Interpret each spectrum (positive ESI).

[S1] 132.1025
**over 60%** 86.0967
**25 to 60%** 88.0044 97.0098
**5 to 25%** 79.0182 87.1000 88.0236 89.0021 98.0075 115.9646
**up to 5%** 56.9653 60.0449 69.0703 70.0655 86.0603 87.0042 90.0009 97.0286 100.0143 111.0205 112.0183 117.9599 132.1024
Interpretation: Likely formula C6H13NO2 ([M+H]+, ion C6H14NO2+). Much of the strong signal is not assigned to this ion. RT = 227 s

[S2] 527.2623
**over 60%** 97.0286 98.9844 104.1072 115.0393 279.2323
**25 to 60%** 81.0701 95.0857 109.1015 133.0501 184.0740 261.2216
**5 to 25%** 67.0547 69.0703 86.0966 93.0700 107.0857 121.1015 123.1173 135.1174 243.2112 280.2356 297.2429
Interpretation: Small ions: 135.1174 C10H15+, 133.0501 C5H9O4+, 123.1173 C9H15+, 121.1015 C9H13+, 115.0393 C5H7O3+, 109.1015 C8H13+, 107.0857 C8H11+, 104.1072 C5H14NO+, 97.0286 C5H5O2+, 95.0857 C7H11+, 93.0700 C7H9+, 86.0966 C5H12N+, 81.0701 C6H9+, 69.0703 C5H9+, 67.0547 C5H7+. Possible markers: 104.1072 (choline). RT = 235 s

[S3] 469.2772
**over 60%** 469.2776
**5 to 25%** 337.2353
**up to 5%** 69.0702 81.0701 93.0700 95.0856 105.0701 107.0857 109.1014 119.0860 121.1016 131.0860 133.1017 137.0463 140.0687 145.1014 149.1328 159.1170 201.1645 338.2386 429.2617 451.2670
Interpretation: Mass differences fit H2O to 451.2670, C5H8O4 to 337.2353. Small ions: 159.1170 C12H15+, 149.1328 C11H17+, 145.1014 C11H13+, 137.0463 C5H5N4O+, 133.1017 C10H13+, 131.0860 C10H11+, 121.1016 C9H13+, 119.0860 C9H11+, 109.1014 C8H13+, 107.0857 C8H11+, 105.0701 C8H9+, 95.0856 C7H11+, 93.0700 C7H9+, 81.0701 C6H9+, 69.0702 C5H9+. RT = 246 s

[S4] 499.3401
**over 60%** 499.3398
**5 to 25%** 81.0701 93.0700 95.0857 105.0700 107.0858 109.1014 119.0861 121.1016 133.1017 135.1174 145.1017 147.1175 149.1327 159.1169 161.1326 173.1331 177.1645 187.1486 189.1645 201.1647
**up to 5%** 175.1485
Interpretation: Small ions: 173.1331 C13H17+, 161.1326 C12H17+, 159.1169 C12H15+, 149.1327 C11H17+, 147.1175 C11H15+, 145.1017 C11H13+, 135.1174 C10H15+, 133.1017 C10H13+, 121.1016 C9H13+, 119.0861 C9H11+, 109.1014 C8H13+, 107.0858 C8H11+, 105.0700 C8H9+, 95.0857 C7H11+, 93.0700 C7H9+, 81.0701 C6H9+. RT = 264 s

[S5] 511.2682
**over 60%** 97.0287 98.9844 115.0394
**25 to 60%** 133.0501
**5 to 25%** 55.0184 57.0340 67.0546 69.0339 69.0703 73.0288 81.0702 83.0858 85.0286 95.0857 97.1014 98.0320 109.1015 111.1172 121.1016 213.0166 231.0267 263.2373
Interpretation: Small ions: 133.0501 C5H9O4+, 121.1016 C9H13+, 115.0394 C5H7O3+, 111.1172 C8H15+, 109.1015 C8H13+, 97.1014 C7H13+, 97.0287 C5H5O2+, 95.0857 C7H11+, 85.0286 C4H5O2+, 83.0858 C6H11+, 81.0702 C6H9+, 73.0288 C3H5O2+, 69.0703 C5H9+, 69.0339 C4H5O+, 67.0546 C5H7+, 57.0340 C3H5O+, 55.0184 C3H3O+. Candidate ion formulas, none certain: C23H44O10P+ (100% of fragment height). RT = 281 s

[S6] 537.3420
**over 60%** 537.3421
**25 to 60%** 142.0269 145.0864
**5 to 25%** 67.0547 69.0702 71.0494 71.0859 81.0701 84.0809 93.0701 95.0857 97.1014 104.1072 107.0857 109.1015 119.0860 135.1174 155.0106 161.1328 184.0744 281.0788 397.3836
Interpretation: Small ions: 161.1328 C12H17+, 145.0864 C7H13O3+, 135.1174 C10H15+, 119.0860 C9H11+, 109.1015 C8H13+, 107.0857 C8H11+, 104.1072 C5H14NO+, 97.1014 C7H13+, 95.0857 C7H11+, 93.0701 C7H9+, 84.0809 C5H10N+, 81.0701 C6H9+, 71.0859 C5H11+, 71.0494 C4H7O+, 69.0702 C5H9+, 67.0547 C5H7+. Possible markers: 104.1072 (choline). RT = 299 s

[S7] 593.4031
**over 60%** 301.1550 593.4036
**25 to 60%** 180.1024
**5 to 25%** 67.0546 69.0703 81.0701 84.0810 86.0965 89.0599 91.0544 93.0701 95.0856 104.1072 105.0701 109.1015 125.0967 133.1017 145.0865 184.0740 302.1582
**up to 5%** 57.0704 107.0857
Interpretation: Small ions: 145.0865 C7H13O3+, 133.1017 C10H13+, 125.0967 C8H13O+, 109.1015 C8H13+, 107.0857 C8H11+, 105.0701 C8H9+, 104.1072 C5H14NO+, 95.0856 C7H11+, 93.0701 C7H9+, 91.0544 C7H7+, 89.0599 C4H9O2+, 86.0965 C5H12N+, 84.0810 C5H10N+, 81.0701 C6H9+, 69.0703 C5H9+, 67.0546 C5H7+, 57.0704 C4H9+. RT = 318 s

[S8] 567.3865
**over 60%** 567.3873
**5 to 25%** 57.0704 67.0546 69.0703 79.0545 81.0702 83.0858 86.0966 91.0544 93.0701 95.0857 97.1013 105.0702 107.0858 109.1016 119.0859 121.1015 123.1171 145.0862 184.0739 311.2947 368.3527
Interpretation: Small ions: 145.0862 C7H13O3+, 123.1171 C9H15+, 121.1015 C9H13+, 119.0859 C9H11+, 109.1016 C8H13+, 107.0858 C8H11+, 105.0702 C8H9+, 97.1013 C7H13+, 95.0857 C7H11+, 93.0701 C7H9+, 91.0544 C7H7+, 86.0966 C5H12N+, 83.0858 C6H11+, 81.0702 C6H9+, 79.0545 C6H7+, 69.0703 C5H9+, 67.0546 C5H7+, 57.0704 C4H9+. Possible markers: 91.0544 (benzyl or tropylium). Candidate ion formulas, none certain: C27H55N2O10+ (100% of fragment height). RT = 323 s

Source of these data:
Sample origin: Mus musculus
Instrument: Q-Exactive
Genotype: Apoe knockout
Material: feces
Study: ApoEKO IHC mousegut
Repository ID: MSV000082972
